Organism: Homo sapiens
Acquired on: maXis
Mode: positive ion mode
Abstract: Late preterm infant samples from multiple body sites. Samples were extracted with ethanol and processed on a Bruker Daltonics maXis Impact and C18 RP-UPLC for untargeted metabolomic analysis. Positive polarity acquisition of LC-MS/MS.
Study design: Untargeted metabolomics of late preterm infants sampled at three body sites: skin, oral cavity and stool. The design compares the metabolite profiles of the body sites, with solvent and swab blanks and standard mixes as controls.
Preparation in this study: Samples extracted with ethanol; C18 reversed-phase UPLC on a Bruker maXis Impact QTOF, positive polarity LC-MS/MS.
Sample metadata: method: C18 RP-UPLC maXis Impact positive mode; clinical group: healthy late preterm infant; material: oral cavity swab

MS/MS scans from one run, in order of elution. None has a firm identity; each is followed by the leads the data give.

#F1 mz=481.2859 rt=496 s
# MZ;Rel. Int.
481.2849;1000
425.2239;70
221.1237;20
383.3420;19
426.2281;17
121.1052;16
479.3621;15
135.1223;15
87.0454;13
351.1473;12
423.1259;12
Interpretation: Tentative composition C32H37N2O2+. This scan alone may not settle the call.

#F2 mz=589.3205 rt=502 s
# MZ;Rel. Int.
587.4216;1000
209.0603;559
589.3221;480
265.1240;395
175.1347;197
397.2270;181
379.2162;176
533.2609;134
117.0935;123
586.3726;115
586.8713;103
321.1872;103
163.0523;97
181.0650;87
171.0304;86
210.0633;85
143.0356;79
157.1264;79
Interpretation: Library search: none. No confident formula. Precursor loses C4H8 to 533.2609.

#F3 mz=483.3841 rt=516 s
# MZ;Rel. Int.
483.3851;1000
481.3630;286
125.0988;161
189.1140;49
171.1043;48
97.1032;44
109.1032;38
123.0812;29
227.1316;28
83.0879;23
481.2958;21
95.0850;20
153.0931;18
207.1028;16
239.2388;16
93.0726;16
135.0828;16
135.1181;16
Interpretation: Tentative composition C30H52NaO3+. This scan alone may not settle the call.

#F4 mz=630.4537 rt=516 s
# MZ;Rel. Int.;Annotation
117.0927;1000;C6H13O2+
175.1353;754;C9H19O3+
389.2581;673;C20H37O7+
447.2987;596;
233.1778;566;
621.4274;477;
505.3424;427;
627.4358;317;
325.2024;307;
99.0833;307;
563.3837;306;
313.2014;279;
331.2124;276;
445.3183;236;
367.1151;226;
115.0769;209;C6H11O2+
157.1257;203;
371.2453;195;C18H36NaO6+
Interpretation: Tentative composition C32H65NNaO9+. Another ion of the same compound would help confirm this.

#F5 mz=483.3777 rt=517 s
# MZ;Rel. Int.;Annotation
483.3838;1000;C30H52NaO3+ (precursor)
125.0982;327;C8H13O+
481.3660;239;
97.1030;199;C7H13+
189.1142;174;
83.0873;94;C6H11+
95.0863;84;C7H11+
109.1017;75;C8H13+
171.1036;72;C9H15O3+
107.0878;66;C8H11+
135.0828;46;C9H11O+
239.2411;43;
153.0934;38;C9H13O2+
85.1027;35;C6H13+
71.0871;30;C5H11+
93.0720;27;C7H9+
126.1006;26;
81.0736;23;
Interpretation: Tentative composition C30H52NaO3+. This scan alone may not settle the call.

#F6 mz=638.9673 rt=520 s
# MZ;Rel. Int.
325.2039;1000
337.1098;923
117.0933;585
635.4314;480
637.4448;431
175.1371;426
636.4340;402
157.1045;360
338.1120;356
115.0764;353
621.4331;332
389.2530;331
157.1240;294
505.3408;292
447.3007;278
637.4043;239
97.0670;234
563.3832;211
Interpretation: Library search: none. No confident formula. Low-mass fragments fit 117.0933 C6H13O2+, 97.0670 C6H9O+.

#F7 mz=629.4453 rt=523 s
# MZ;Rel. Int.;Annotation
115.0772;1000;C6H11O2+
627.4556;271;
267.0166;242;
325.2017;223;
117.0921;170;C6H13O2+
249.0077;154;
577.3970;154;
387.2379;151;
313.0216;144;
489.3443;140;
621.4205;136;
445.3200;133;
125.0014;125;
99.0819;121;C6H11O+
627.3821;118;
445.2831;116;
133.0905;112;
425.3416;111;
Interpretation: Tentative composition C36H62NaO7+. This scan alone may not settle the call.

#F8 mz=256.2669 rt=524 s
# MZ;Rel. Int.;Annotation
256.2674;1000;C16H34NO+ (precursor)
84.0825;226;C5H10N+
238.2540;221;C16H32N+ (loss of H2O)
70.0686;113;
97.1045;58;
105.0324;52;
69.0749;45;
83.0860;45;C6H11+
239.2601;40;
85.0853;39;
Interpretation: Tentative composition C16H34NO+. This scan alone may not settle the call.

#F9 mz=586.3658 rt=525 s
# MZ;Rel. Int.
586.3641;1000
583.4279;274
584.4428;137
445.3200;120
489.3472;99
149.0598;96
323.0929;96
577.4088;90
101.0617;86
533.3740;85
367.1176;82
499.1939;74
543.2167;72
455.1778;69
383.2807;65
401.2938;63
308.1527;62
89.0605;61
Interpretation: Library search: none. No confident formula. Low-mass fragments fit 89.0605 C4H9O2+. Possible markers: 89.0605 (polyethylene glycol unit).

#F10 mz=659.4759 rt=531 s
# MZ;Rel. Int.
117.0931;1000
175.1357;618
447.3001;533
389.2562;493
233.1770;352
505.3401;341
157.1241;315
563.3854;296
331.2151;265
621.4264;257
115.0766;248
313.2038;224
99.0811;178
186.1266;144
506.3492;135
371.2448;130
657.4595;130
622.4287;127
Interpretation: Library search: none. Ranked ion formulas (unconfirmed): C36H67O10+, score 0.11. Low-mass fragments fit 117.0931 C6H13O2+.

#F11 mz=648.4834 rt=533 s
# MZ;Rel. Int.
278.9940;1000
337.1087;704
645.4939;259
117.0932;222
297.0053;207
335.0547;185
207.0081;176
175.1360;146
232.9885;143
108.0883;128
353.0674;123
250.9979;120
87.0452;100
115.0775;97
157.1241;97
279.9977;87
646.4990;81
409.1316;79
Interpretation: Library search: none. No confident formula. Low-mass fragments fit 117.0932 C6H13O2+, 115.0775 C6H11O2+, 87.0452 C4H7O2+.

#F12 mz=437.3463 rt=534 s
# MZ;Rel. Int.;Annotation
437.3472;1000;C30H45O2+ (precursor)
419.3380;32;
173.1351;28;C13H17+
187.1495;20;C14H19+
147.1191;17;C11H15+
177.1670;14;
235.1712;13;C15H23O2+
149.1343;13;C11H17+
121.1042;12;
149.0999;12;
161.1350;12;C12H17+
135.1186;12;C10H15+
287.2441;11;
95.0847;11;C7H11+
191.1826;11;
420.3453;11;
233.1933;11;C16H25O+
133.1035;11;C10H13+
Interpretation: Ion formula C30H45O2+; adduct and structure open. Class: Prenol lipids. This scan alone may not settle the call.
Candidates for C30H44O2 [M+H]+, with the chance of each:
  CC1CCC2(C)CCC3(C)C(=CC(=O)C4C5(C)C=CC(=O)C(C)(C)C5CCC43C)C2C1C (in silico) 5%
  CC1(C)CCC2(C)CCC3(C)C(=CC(=O)C4C5(C)C=CC(=O)C(C)(C)C5CCC43C)C2C1 (in silico) 5%
  none of these 90%

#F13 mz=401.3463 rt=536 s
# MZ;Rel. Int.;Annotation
401.3471;1000;C27H45O2+ (precursor)
383.3369;335;C27H43O+ (loss of H2O)
175.1138;271;C12H15O+
95.0879;155;
109.1026;134;C8H13+
365.3240;121;C27H41+ (loss of 2 H2O)
147.1182;117;C11H15+
133.1033;109;C10H13+
157.1036;105;C12H13+
159.1185;95;C12H15+
384.3393;89;
399.3143;87;
163.1138;85;C11H15O+
135.1182;82;C10H15+
291.2725;81;C20H35O+
161.1001;70;
81.0718;69;C6H9+
145.1041;69;
Interpretation: C27H45O2+; most likely C27H44O2 as [M+H]+. No structure assigned. Class: Steroids and steroid derivatives. This scan alone may not settle the call.
Candidates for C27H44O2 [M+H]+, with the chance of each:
  7-Oxocholesterol, CC(C)CCCC(C)C1CCC2C3C(=O)C=C4CC(O)CCC4(C)C3CCC12C 46%
  CC(C)CCCC(C)C1CC(O)C2C3CC=C4CC(=O)CCC4(C)C3CCC12C 9%
  CC(C)CCCC(C)C1CCC2C3=C(C(=O)CC21C)C1(C)CCC(O)CC1CC3 5%
  CC(C)CCCC(C)C1CCC2C3C(=O)C=C4CCCC(O)C4(C)C3CCC12C 3%
  none of these 37%

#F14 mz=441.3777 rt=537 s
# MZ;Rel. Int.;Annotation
441.3780;1000;C30H49O2+ (precursor)
287.2400;104;C20H31O+
149.0979;60;C10H13O+
135.1183;59;C10H15+
233.1929;47;C16H25O+
235.1714;42;C15H23O2+
121.1037;40;
191.1817;39;C14H23+
423.3663;39;C30H47O+ (loss of H2O)
189.1659;36;C14H21+
177.1656;33;C13H21+
137.1336;32;C10H17+
123.1179;30;C9H15+
95.0867;30;C7H11+
149.1349;30;C11H17+
215.1816;28;C16H23+
109.1038;27;
288.2432;27;
Interpretation: [M+H]+ of C30H48O2, probably 11-oxo-alpha-amyrin, CC1CCC2(C)CCC3(C)C(=CC(=O)C4C5(C)CCC(O)C(C)(C)C5CCC43C)C2C1C. Class: Prenol lipids.
Candidates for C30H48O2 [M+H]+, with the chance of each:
  11-oxo-alpha-amyrin, CC1CCC2(C)CCC3(C)C(=CC(=O)C4C5(C)CCC(O)C(C)(C)C5CCC43C)C2C1C 72%
  11-oxo-beta-amyrin, CC1(C)CCC2(C)CCC3(C)C(=CC(=O)C4C5(C)CCC(O)C(C)(C)C5CCC43C)C2C1 16%
  none of these 12%

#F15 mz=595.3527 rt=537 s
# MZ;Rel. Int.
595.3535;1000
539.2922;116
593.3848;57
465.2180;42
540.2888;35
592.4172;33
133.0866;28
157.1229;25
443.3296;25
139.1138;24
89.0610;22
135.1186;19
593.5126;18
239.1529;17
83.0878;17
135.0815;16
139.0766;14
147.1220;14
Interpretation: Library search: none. No confident formula. Precursor loses C4H8 to 539.2922. Low-mass fragments fit 135.1186 C10H15+, 89.0610 C4H9O2+, 83.0878 C6H11+. Possible markers: 89.0610 (polyethylene glycol unit).
